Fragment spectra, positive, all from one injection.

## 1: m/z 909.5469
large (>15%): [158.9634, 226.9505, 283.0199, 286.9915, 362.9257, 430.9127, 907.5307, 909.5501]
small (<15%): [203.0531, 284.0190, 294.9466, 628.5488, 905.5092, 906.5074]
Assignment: Ion C47H83NaO13P+, likely [M+Na]+ of C47H83O13P; structure open. Class: Glycerophospholipids. Estimated probability 0.75. RT = 7.5 min

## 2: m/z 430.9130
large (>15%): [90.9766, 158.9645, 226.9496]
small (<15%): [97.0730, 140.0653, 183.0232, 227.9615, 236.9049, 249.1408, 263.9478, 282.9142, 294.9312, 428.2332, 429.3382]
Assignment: Reads as inorganic or metal-containing ion. Estimated probability 0.80. RT = 7.5 min

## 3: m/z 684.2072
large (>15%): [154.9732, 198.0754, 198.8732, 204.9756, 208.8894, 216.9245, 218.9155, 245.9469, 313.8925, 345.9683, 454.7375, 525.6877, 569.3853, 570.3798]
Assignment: Reads as siloxane background ion. A better scan would help confirm this. Estimated probability 0.87. RT = 7.1 min

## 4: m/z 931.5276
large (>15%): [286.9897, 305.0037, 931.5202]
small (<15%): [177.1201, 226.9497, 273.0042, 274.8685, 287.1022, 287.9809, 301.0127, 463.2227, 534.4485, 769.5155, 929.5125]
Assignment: A weak lead: PI 40:7, C49H81O13P, [M+Na]+. Estimated probability 0.58. RT = 7.4 min

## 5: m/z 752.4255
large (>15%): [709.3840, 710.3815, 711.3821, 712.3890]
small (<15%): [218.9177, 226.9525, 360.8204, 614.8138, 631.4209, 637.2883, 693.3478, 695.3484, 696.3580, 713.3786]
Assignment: Neutral losses: C3H6 to 710.3815, C3H9N to 693.3478. RT = 7.4 min

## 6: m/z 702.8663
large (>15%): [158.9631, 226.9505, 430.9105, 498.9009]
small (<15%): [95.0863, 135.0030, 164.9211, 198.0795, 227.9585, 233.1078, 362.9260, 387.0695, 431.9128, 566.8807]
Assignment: Reads as salt cluster ion (C10H6O16F6Na9+). Estimated probability 0.91. RT = 7.5 min

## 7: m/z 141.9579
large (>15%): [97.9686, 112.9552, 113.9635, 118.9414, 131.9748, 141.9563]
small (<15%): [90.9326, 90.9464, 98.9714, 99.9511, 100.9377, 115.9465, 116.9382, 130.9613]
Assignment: Reads as inorganic or metal-containing ion. Estimated probability 0.80. RT = 7.6 min

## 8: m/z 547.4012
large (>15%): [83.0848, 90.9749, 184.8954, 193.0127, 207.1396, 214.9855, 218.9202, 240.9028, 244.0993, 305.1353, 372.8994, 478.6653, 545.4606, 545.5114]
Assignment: The ion is C33H55O6+. A better scan would help confirm this. Some main peaks are unassigned, so the spectrum may be mixed. RT = 7.1 min

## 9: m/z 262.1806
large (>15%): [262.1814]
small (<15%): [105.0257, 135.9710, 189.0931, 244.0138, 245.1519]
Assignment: Best ion formula, uncertain: C16H24NO2+. A better scan would help confirm this. RT = 7.4 min

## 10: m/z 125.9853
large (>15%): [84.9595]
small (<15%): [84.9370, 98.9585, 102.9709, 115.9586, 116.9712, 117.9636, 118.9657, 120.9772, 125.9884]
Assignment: Reads as inorganic or metal-containing ion. Estimated probability 0.80. RT = 7.5 min

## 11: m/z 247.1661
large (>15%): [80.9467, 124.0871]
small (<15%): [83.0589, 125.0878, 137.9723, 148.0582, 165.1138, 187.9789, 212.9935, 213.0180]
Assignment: Best ion formula, uncertain: C12H19N6+. A better scan would help confirm this. Estimated probability 0.83. RT = 7.3 min.
Peak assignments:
  m/z 165.1138 C8H13N4+
  m/z 124.0871 C6H10N3+
  m/z 83.0589 C4H7N2+

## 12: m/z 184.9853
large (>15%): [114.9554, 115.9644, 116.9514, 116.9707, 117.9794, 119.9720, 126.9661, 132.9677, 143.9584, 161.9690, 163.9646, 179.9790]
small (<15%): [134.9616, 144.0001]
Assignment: Reads as inorganic or metal-containing ion. Estimated probability 0.80. RT = 7.5 min

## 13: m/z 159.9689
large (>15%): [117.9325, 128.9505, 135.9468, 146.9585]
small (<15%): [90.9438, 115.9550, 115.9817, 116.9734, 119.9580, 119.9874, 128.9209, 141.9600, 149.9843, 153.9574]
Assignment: Reads as inorganic or metal-containing ion. Estimated probability 0.80. RT = 7.6 min

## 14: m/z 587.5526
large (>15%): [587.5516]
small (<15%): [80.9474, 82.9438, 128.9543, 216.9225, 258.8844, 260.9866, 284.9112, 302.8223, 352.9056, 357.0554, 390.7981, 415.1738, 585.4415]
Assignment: The ion is C36H72N2NaO2+. Another ion of the same compound would help confirm this. RT = 7.4 min

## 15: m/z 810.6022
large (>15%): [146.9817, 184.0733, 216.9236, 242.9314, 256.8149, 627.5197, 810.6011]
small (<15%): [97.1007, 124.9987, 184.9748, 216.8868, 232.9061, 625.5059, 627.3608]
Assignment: Ion C46H85NO8P+, likely [M+H]+ of C46H84NO8P; structure open. RT = 7.4 min

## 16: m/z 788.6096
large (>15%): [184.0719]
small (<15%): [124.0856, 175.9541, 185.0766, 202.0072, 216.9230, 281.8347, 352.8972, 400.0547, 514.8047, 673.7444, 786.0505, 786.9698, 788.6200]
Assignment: A weak lead: PC 36:1, C44H86NO8P, [M+H]+. Estimated probability 0.58. RT = 7.4 min.
Peak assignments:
  m/z 788.6200 precursor
  m/z 184.0719 C5H15NO4P+

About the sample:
Species: Homo sapiens
Mass spectrometer: maXis
Study: DrugMetabolism
Keywords: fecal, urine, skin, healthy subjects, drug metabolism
